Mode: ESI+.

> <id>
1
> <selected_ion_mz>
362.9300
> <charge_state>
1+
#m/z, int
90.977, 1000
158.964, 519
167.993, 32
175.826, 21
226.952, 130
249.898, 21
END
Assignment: Reads as salt cluster ion (C2H9O10SNa6+). It comes off at 4.2 min.

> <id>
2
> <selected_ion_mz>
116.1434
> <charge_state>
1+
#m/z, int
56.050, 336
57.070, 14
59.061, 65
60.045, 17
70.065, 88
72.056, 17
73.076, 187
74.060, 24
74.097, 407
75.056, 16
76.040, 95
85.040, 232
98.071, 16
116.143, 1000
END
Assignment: Likely formula C7H17N ([M+H]+, ion C7H18N+). It comes off at 4.5 min.

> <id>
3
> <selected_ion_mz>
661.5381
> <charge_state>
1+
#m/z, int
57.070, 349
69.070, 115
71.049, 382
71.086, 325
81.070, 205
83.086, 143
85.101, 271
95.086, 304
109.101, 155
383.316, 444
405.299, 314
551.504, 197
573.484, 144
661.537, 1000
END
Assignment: Likely formula C39H74O6 ([M+Na]+, ion C39H74NaO6+). Likely class: Glycerolipids. It comes off at 4.3 min.
Peaks: 57.070 = C4H9+; 69.070 = C5H9+; 71.049 = C4H7O+; 71.086 = C5H11+; 81.070 = C6H9+; 83.086 = C6H11+; 85.101 = C6H13+; 95.086 = C7H11+; 109.101 = C8H13+; 383.316 = C23H43O4+; 405.299 = C23H42NaO4+; 573.484 = C35H66NaO4+ (C4H8O2 lost); 661.537 = C39H74NaO6+ (precursor)

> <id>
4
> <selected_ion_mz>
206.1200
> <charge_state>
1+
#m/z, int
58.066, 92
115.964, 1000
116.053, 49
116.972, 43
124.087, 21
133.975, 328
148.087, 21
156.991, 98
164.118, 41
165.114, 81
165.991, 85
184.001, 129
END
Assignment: Fragments with one fitting formula: 58.066 C3H8N+. It comes off at 4.4 min.

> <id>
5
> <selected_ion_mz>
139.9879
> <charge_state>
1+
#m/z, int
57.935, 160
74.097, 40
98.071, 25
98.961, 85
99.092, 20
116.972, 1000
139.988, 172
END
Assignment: Reads as nickel adduct ion (NiC4H6N2+). It comes off at 4.3 min.

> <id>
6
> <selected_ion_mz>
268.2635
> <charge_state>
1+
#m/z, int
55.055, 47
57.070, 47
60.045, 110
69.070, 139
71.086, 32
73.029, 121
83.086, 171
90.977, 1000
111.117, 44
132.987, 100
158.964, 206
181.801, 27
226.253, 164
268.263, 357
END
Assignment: Tentative composition C17H34NO+. The call may need more than this one scan. Much of the strong signal is not assigned to this ion. It comes off at 4.4 min.

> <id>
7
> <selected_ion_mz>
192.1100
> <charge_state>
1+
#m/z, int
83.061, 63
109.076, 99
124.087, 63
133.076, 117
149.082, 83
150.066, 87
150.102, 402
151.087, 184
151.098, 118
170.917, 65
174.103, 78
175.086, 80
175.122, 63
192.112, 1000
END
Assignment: Fragments with one fitting formula: 150.102 C8H12N3+, 149.082 C7H9N4+, 124.087 C6H10N3+, 109.076 C6H9N2+, 83.061 C4H7N2+. Ranked ion formulas (unconfirmed): C8H15N3NaO+ (60% of fragment height). It comes off at 4.0 min.

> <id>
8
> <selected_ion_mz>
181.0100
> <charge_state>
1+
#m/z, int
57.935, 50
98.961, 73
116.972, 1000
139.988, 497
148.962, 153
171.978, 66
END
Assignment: Likely inorganic or metal-containing ion. It comes off at 4.4 min.

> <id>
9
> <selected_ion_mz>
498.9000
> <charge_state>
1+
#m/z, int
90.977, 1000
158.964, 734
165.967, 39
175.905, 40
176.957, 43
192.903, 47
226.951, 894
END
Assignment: Reads as salt cluster ion (C7H3O10F6Na6+). It comes off at 3.8 min.

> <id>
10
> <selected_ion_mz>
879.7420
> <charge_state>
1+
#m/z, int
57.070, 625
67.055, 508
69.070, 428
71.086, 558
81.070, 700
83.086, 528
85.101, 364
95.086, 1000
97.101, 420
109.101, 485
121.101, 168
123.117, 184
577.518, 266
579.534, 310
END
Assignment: Likely formula C55H100O6 ([M+Na]+, ion C55H100NaO6+). Likely class: Glycerolipids. This scan alone may not settle the call. It comes off at 4.2 min.
Peaks: 57.070 = C4H9+; 67.055 = C5H7+; 69.070 = C5H9+; 71.086 = C5H11+; 81.070 = C6H9+; 83.086 = C6H11+; 85.101 = C6H13+; 95.086 = C7H11+; 97.101 = C7H13+; 109.101 = C8H13+; 121.101 = C9H13+; 123.117 = C9H15+

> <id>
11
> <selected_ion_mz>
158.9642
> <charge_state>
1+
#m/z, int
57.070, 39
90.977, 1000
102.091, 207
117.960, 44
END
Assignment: Likely inorganic or metal-containing ion. It comes off at 4.2 min.

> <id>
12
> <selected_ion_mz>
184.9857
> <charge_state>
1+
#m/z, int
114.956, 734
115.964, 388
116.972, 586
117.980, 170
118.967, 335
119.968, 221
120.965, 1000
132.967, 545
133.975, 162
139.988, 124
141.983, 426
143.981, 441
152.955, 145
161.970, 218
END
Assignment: Likely inorganic or metal-containing ion. It comes off at 3.9 min.

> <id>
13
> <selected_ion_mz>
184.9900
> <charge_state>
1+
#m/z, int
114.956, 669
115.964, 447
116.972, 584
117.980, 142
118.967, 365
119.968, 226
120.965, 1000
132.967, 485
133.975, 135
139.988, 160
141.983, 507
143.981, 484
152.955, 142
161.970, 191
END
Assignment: Likely inorganic or metal-containing ion. It comes off at 4.4 min.

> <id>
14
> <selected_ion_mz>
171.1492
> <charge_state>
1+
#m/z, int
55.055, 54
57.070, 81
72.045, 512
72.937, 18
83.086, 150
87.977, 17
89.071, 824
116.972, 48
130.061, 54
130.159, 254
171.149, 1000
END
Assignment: [M+H]+ of C9H18N2O; a weak lead is 3-Cyclohexyl-1,1-dimethylurea, CN(C)C(=O)NC1CCCCC1 or something close to it. It comes off at 4.0 min.
Peaks: 55.055 = C4H7+; 57.070 = C4H9+; 72.045 = C3H6NO+ (C6H13N lost); 83.086 = C6H11+ (C3H8N2O lost); 89.071 = C3H9N2O+ (C6H10 lost); 171.149 = C9H19N2O+ (precursor)
Ranked candidates for C9H18N2O [M+H]+: 3-Cyclohexyl-1,1-dimethylurea, CN(C)C(=O)NC1CCCCC1: 0.27; other: 0.73

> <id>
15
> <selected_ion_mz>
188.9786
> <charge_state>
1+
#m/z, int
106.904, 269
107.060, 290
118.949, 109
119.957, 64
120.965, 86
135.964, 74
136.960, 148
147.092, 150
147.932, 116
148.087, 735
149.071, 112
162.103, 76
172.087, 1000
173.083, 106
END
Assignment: No confident match or formula. It comes off at 4.2 min.

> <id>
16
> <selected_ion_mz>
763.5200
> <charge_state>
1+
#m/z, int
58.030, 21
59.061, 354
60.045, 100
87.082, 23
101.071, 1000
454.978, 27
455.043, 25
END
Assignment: Fragments with one fitting formula: 101.071 C4H9N2O+, 60.045 C2H6NO+, 59.061 C2H7N2+. It comes off at 4.2 min.

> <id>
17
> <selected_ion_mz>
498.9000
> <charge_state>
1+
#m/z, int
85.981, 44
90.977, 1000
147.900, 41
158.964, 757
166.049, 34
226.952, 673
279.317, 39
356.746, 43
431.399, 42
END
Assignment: Reads as salt cluster ion (C7H3O10F6Na6+). It comes off at 4.3 min.

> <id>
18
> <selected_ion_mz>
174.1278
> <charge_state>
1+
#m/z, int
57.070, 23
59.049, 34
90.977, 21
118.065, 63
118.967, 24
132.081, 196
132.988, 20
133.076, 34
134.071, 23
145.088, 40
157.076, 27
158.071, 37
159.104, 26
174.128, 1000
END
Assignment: Tentatively 2,2,4-Trimethyl-1,2-dihydroquinoline, CC1=CC(C)(C)Nc2ccccc21 (C12H15N, [M+H]+). This scan alone may not settle the call. It comes off at 4.0 min.
Peaks: 57.070 = C4H9+; 118.065 = C8H8N+ (C4H8 lost); 132.081 = C9H10N+ (C3H6 lost); 145.088 = C10H11N+•; 159.104 = C11H13N+•; 174.128 = C12H16N+ (precursor)
Ranked candidates for C12H15N [M+H]+: 2,2,4-Trimethyl-1,2-dihydroquinoline, CC1=CC(C)(C)Nc2ccccc21: 0.57; other: 0.43

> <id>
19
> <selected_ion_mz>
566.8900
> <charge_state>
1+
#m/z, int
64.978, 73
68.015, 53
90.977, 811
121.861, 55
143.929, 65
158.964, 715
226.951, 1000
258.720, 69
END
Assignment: Likely inorganic or metal-containing ion. It comes off at 3.9 min.

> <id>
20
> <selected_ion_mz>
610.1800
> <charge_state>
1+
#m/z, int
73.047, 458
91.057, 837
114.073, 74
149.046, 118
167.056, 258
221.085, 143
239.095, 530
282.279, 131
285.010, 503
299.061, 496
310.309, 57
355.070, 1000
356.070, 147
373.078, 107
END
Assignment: Likely siloxane background ion. It comes off at 4.2 min.

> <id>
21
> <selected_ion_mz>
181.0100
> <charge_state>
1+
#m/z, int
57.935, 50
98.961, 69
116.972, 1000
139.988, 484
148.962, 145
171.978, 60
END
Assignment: Likely inorganic or metal-containing ion. It comes off at 3.9 min.

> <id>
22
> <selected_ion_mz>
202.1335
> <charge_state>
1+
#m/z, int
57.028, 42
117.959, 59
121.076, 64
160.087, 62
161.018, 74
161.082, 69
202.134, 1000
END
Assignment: Tentative composition C12H16N3+. This scan alone may not settle the call. It comes off at 4.4 min.

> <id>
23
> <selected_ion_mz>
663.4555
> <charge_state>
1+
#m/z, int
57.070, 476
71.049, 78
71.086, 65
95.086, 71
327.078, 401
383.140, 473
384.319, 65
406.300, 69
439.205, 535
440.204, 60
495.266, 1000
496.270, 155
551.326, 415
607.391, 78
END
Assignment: [M+H]+ of C42H63O4P, probably Tris(2,4-di-tert-butylphenyl)phosphate, CC(C)(C)c1ccc(OP(=O)(Oc2ccc(C(C)(C)C)cc2C(C)(C)C)Oc2ccc(C(C)(C)C)cc2C(C)(C)C)c(C(C)(C)C)c1. Likely class: Organic phosphoric acids and derivatives. It comes off at 4.4 min.
Peaks: 57.070 = C4H9+ (*C(C)(C)C); 71.049 = C4H7O+; 71.086 = C5H11+; 95.086 = C7H11+; 327.078 = C18H16O4P+; 383.140 = C22H24O4P+; 439.205 = C26H32O4P+; 495.266 = C30H40O4P+; 551.326 = C34H48O4P+; 607.391 = C38H56O4P+ (C4H8 lost)
Ranked candidates for C42H63O4P [M+H]+: Tris(2,4-di-tert-butylphenyl)phosphate, CC(C)(C)c1ccc(OP(=O)(Oc2ccc(C(C)(C)C)cc2C(C)(C)C)Oc2ccc(C(C)(C)C)cc2C(C)(C)C)c(C(C)(C)C)c1: 0.82; other: 0.18

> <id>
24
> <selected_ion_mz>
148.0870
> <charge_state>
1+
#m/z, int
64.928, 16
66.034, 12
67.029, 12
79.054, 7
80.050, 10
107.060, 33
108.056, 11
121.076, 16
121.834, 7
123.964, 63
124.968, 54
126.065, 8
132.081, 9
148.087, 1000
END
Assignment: Ion formula C8H10N3+; adduct and structure open. It comes off at 4.0 min.

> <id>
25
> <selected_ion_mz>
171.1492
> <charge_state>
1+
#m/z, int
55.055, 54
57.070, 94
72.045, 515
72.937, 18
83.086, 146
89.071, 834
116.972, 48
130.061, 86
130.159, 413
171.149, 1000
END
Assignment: [M+H]+ of C9H18N2O; a weak lead is 3-Cyclohexyl-1,1-dimethylurea, CN(C)C(=O)NC1CCCCC1 or something close to it. It comes off at 4.5 min.
Peaks: 55.055 = C4H7+; 57.070 = C4H9+; 72.045 = C3H6NO+ (C6H13N lost); 83.086 = C6H11+ (C3H8N2O lost); 89.071 = C3H9N2O+ (C6H10 lost); 171.149 = C9H19N2O+ (precursor)
Ranked candidates for C9H18N2O [M+H]+: 3-Cyclohexyl-1,1-dimethylurea, CN(C)C(=O)NC1CCCCC1: 0.27; other: 0.73

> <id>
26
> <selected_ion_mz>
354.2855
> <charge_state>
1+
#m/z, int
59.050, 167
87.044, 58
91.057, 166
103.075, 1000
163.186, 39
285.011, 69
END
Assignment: Likely formula C17H36O6 ([M+NH4]+, ion C17H40NO6+). Likely class: Organooxygen compounds. It comes off at 4.4 min.
Peaks: 59.050 = C3H7O+; 87.044 = C4H7O2+; 103.075 = C5H11O2+
Ranked candidates for C17H36O6 [M+NH4]+: CCCCOCCOCCOCOCCOCCOCCCC: 0.21; CCCCCCOCCOCCOCCOCCOCCOC: 0.07; other: 0.72

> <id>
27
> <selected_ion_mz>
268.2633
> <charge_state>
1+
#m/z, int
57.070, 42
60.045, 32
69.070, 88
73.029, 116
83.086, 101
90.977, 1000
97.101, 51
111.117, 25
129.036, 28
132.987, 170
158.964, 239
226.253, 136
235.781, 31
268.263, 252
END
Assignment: Tentative composition C17H34NO+. The call may need more than this one scan. Much of the strong signal is not assigned to this ion. It comes off at 3.9 min.

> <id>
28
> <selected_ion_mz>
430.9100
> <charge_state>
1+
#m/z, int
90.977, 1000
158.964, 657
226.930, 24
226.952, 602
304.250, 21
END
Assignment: Likely inorganic or metal-containing ion. It comes off at 4.2 min.

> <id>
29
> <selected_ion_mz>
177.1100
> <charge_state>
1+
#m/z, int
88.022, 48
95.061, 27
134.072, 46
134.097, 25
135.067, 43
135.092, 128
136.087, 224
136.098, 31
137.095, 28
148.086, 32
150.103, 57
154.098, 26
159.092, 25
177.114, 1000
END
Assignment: Fragments with one fitting formula: 95.061 C5H7N2+. It comes off at 4.1 min.

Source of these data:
MS platform: Q Exactive
Sample: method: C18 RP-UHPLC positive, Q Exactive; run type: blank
Data set: cheese cultures - Jan 2018
MassIVE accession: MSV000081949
